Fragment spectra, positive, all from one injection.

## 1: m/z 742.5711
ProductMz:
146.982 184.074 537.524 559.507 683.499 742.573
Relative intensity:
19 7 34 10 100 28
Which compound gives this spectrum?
Likely formula C40H82NO7P ([M+Na]+, ion C40H82NNaO7P+). Class: Glycerophospholipids. Eluted at 3439 s.
Annotated peaks: 146.982 C2H5NaO4P+ | 537.524 C35H69O3+ | 683.499 C37H73NaO7P+ (C3H9N lost) | 742.573 precursor

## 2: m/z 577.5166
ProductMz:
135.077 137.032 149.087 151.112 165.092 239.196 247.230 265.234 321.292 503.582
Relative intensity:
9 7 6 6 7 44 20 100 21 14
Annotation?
Composition C37H69O4+; not identified further. A better scan would help confirm this. Eluted at 3363 s.

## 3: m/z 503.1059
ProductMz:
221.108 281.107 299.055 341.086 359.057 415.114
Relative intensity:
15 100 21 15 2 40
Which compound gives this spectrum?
Likely siloxane background ion. A better scan would help confirm this. Eluted at 3339 s.

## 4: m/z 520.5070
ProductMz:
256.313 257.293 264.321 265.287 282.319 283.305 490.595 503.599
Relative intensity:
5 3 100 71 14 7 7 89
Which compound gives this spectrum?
Composition C34H66NO2+; not identified further. A better scan would help confirm this. Some main peaks are unassigned, so the spectrum may be mixed. Eluted at 3362 s.

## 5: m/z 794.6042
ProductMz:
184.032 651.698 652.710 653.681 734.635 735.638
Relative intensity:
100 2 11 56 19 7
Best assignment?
Tentatively the lipid PC 38:3 (C46H86NO8P, [M+H-H2O]+). A better scan would help confirm this. Eluted at 3399 s.

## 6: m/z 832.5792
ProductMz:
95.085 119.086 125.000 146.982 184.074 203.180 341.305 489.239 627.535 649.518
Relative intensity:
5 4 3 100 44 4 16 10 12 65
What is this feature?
Likely formula C46H84NO8P ([M+Na]+, ion C46H84NNaO8P+). Class: Glycerophospholipids. Eluted at 3386 s.
Annotated peaks: 95.085 C7H11+ | 146.982 C2H5NaO4P+ | 203.180 C15H23+ | 341.305 C21H41O3+ | 489.239 C25H39NaO6P+

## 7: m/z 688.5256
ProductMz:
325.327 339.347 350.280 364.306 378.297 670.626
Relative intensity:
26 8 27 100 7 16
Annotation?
Composition C38H75NO7P+; not identified further. A better scan would help confirm this. Eluted at 3389 s.

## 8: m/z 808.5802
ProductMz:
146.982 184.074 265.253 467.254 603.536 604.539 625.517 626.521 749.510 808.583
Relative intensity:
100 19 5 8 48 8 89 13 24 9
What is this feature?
Composition C44H84NNaO8P+; not identified further. Eluted at 3354 s.
Annotated peaks: 146.982 C2H5NaO4P+ | 265.253 C18H33O+ | 467.254 C23H41NaO6P+ | 603.536 C39H71O4+ | 749.510 C41H75NaO8P+ (C3H9N lost) | 808.583 precursor

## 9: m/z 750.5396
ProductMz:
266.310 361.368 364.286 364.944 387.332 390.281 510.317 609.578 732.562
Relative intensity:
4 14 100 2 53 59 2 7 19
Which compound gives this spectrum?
Ion formula probably C43H77NO7P+. A better scan would help confirm this. Eluted at 3344 s.

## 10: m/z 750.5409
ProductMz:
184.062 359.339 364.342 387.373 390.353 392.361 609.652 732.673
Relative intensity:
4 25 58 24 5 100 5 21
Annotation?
Composition C43H77NO7P+; not identified further. A better scan would help confirm this. Eluted at 3406 s.

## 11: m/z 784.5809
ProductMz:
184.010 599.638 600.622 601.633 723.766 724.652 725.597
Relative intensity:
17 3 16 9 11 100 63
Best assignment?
Ion formula probably C44H83NO8P+. A better scan would help confirm this. Some main peaks are unassigned, so the spectrum may be mixed. Eluted at 3368 s.

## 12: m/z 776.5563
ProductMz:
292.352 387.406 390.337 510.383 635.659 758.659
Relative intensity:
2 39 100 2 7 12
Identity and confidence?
Tentatively the lipid PE 40:5 (C45H80NO8P, [M+H-H2O]+). A better scan would help confirm this. Eluted at 3361 s.
Annotated peaks: 390.337 C25H44NO2+

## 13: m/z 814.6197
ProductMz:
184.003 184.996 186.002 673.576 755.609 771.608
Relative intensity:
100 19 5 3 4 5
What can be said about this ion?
Ion formula probably C46H87NO8P+. The selected precursor is its M+2 isotope peak. Eluted at 3411 s.

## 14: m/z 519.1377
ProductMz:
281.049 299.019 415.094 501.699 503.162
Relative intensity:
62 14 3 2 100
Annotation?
Likely siloxane background ion. A better scan would help confirm this. Eluted at 3345 s.

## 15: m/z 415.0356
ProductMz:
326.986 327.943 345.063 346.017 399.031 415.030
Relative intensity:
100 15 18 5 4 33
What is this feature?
Likely inorganic or metal-containing ion. Eluted at 3338 s.

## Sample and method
Organism or sample type: Homo sapiens
MS platform: LTQ Orbitrap Velos
Preparation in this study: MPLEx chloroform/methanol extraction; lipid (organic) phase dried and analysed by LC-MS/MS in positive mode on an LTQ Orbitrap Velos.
This injection: treatment: mock infection; time: 12 hours; method: lipidomics, positive mode; material: Calu-3 2B4 cells
Data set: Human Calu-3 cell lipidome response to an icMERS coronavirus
